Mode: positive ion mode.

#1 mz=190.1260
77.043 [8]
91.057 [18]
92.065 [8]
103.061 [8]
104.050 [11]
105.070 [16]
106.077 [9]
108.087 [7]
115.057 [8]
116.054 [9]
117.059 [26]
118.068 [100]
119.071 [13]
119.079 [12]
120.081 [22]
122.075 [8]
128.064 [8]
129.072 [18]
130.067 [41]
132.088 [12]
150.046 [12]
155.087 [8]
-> No annotation. Eluted at 0.9 min.

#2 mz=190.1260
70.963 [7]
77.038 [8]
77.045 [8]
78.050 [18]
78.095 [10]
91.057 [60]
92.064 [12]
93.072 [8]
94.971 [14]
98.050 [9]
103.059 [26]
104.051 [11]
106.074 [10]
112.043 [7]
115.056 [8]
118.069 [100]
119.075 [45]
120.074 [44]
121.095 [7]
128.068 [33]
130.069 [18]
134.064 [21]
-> Mass differences fit C4H8 to 134.064. Fragments with one fitting formula: 115.056 C9H7+. Eluted at 1.0 min.

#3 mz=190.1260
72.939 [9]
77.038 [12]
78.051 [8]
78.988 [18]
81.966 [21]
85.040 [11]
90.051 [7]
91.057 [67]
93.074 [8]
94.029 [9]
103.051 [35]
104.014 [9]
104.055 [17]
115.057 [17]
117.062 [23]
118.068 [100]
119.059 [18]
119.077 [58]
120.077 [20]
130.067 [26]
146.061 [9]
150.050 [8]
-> Not annotated. Eluted at 1.0 min.

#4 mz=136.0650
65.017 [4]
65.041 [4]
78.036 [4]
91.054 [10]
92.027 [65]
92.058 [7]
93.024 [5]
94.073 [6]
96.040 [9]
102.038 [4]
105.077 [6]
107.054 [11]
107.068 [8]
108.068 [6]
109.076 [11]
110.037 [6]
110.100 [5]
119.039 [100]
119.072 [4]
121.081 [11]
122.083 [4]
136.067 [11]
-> Mass differences fit NH3 to 119.039. Eluted at 0.9 min.

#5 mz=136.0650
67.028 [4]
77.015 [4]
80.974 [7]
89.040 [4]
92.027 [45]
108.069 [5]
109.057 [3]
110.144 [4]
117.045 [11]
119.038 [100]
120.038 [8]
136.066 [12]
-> Mass differences fit NH3 to 119.038. Candidate ion formulas, none certain: C4H11ClN3+, score 0.09. Eluted at 0.9 min.

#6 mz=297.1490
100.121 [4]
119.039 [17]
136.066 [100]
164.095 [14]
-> Candidate ion formulas, none certain: C12H26O6P+, score 0.15. Eluted at 1.0 min.

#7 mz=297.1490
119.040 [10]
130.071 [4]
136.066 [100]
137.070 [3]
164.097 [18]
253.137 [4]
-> Candidate ion formulas, none certain: C12H26O6P+, score 0.24. Eluted at 1.0 min.

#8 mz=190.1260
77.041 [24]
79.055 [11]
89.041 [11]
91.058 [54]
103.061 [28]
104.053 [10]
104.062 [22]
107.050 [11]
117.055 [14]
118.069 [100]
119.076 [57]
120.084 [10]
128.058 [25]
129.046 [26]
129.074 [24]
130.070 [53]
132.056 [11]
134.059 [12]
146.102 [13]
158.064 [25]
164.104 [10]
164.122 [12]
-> Not annotated. Eluted at 1.0 min.

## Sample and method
Sample origin: Bacillus velezensis
MS platform: Xevo G2 Q-Tof
Preparation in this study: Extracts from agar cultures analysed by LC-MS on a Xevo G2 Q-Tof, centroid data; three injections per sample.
Treatment: monoculture (no co-culture partner)
Medium: PDA
Data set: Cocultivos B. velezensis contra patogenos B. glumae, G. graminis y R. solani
Tags: coculture
Accession: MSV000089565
